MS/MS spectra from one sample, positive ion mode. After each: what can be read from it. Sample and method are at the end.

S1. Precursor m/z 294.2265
115.075 100 C6H11O2+
59.049 47 C3H7O+
171.138 24
276.120 19
259.133 18
133.085 16 C6H13O3+
265.144 14
87.044 14 C4H7O2+
117.091 13 C6H13O2+
75.044 12 C3H7O2+
276.156 12
231.138 11
50.953 10
Call: Best ion formula, uncertain: C14H32NO5+. The call may need more than this one scan. Confidence 0.52. Observed at 792 s.

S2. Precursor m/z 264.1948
58.065 100 C3H8N+
264.195 13 precursor
246.112 3
246.148 2
Call: [M+H]+ of C16H25NO2; a weak lead is Tramadol, COc1cccc(C2(O)CCCCC2CN(C)C)c1 or something close to it. Confidence 0.65. Observed at 803 s.
Ranked candidates for C16H25NO2 [M+H]+: Tramadol, COc1cccc(C2(O)CCCCC2CN(C)C)c1, p=38%; CC1CCCC(CN(C)C)C1(O)c1cccc(O)c1, p=12%; Desvenlafaxine, CN(C)CC(c1ccc(O)cc1)C1(O)CCCCC1, p=10%; CC1CCC(CN(C)C)C(O)(c2cccc(O)c2)C1, p=3%; something else, p=37%

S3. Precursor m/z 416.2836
89.060 100 C4H9O2+
133.086 59 C6H13O3+
221.107 38
366.180 20
368.186 15
177.112 13 C8H17O4+
103.075 13 C5H11O2+
87.044 11 C4H7O2+
223.114 10
222.110 9
59.049 9 C3H7O+
271.067 8
147.101 5 C7H15O3+
73.065 4 C4H9O+
107.070 3
131.070 3
327.200 3
270.077 2
247.122 2
117.091 2
172.096 2
Call: Likely formula C18H38O9 ([M+NH4]+, ion C18H42NO9+). Confidence 0.75. Observed at 805 s.
Ranked candidates for C18H38O9 [M+NH4]+: OCCOCCOCCOCCCOCCCOCCOCCOCCO, p=21%; OCCOCCOCCOCCCCOCCOCCOCCOCCO, p=16%; COCCOCCCOCCOCCOCCOCCOCCOCCO, p=5%; COCCOCCOCCOCCOCCOCCCOCCOCCO, p=3%; 3,6,9,12,15,18,21,24-octaoxahexacosan-1-ol, CCOCCOCCOCCOCCOCCOCCOCCOCCO, p=3%; something else, p=52%

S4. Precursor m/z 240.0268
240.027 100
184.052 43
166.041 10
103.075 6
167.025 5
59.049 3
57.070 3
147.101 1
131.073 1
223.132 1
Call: Small ions: 59.049 C3H7O+, 57.070 C4H9+. No confident formula. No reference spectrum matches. Observed at 822 s.

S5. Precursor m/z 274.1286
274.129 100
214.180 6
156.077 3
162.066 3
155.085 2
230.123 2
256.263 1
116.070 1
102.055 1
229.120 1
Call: Small ions: 116.070 C5H10NO2+, 102.055 C4H8NO2+. No confident formula. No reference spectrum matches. Observed at 823 s.

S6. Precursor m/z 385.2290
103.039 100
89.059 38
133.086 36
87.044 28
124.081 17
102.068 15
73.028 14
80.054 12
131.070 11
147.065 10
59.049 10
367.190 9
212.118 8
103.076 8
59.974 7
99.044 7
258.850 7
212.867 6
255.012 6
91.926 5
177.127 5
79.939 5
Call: Small ions: 103.076 C5H11O2+, 103.039 C4H7O3+, 89.059 C4H9O2+, 87.044 C4H7O2+, 73.028 C3H5O2+, 59.049 C3H7O+. No confident formula. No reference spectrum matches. Observed at 849 s.

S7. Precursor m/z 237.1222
237.123 100 precursor
125.071 50 C6H9N2O+
219.112 38 C12H15N2O2+ (H2O lost)
219.137 22
191.143 15
177.127 13
219.064 11
173.132 10
153.102 10 C8H13N2O+ (C4H4O2 lost)
159.117 9
219.101 8
191.106 8
96.044 7 C5H6NO+
201.127 7
59.049 5 C3H7O+
149.096 5 C10H13O+ (C2H4N2O2 lost)
194.117 5 C11H16NO2+ (HNCO lost)
177.091 5 C11H13O2+ (CH4N2O lost)
124.075 5 C7H10NO+
179.106 5 C11H15O2+ (CH2N2O lost)
81.070 4 C6H9+
109.064 4 C7H9O+
163.111 4 C11H15O+ (CH2N2O2 lost)
133.101 4 C10H13+
161.096 4 C11H13O+ (CH4N2O2 lost)
175.111 4
123.080 4 C8H11O+
109.101 4 C8H13+
95.085 4 C7H11+
135.080 4 C9H11O+
145.101 4 C11H13+ (CH4N2O3 lost)
119.085 4 C9H11+
149.132 4 C11H17+ (CN2O3 lost)
205.122 4
159.080 3 C11H11O+ (CH6N2O2 lost)
205.085 3
Call: Best ion formula, uncertain: C12H17N2O3+. Confidence 0.63. Observed at 849 s.

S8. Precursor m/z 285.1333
225.102 100 C14H13N2O+ (CH4N2O lost)
132.044 59 C8H6NO+
268.107 49 C15H14N3O2+ (NH3 lost)
106.065 21 C7H8N+
267.138 4
225.127 4
267.173 3
239.143 3
239.106 3
243.137 3
267.101 2
257.153 2
149.071 2
270.992 2
251.081 2
243.057 2
225.163 2
211.111 2
Call: Best ion formula, uncertain: C15H17N4O2+. Confidence 0.68. Observed at 864 s.
Ranked candidates for C15H16N4O2 [M+H]+: NC(=O)Nc1ccc(Cc2ccc(NC(N)=O)cc2)cc1, p=34%; something else, p=66%

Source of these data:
Acquired on: Q Exactive HF
Preparation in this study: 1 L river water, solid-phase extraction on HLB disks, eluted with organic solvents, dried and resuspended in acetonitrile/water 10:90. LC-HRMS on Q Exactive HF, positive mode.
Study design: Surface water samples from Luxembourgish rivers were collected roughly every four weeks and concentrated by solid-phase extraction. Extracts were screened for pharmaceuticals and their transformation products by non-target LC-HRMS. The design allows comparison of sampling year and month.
Method: LC-HRMS Q Exactive HF, positive mode
Extract: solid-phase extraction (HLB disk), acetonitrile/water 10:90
Setting: river, Luxembourg monitoring
Material: river surface water
Title: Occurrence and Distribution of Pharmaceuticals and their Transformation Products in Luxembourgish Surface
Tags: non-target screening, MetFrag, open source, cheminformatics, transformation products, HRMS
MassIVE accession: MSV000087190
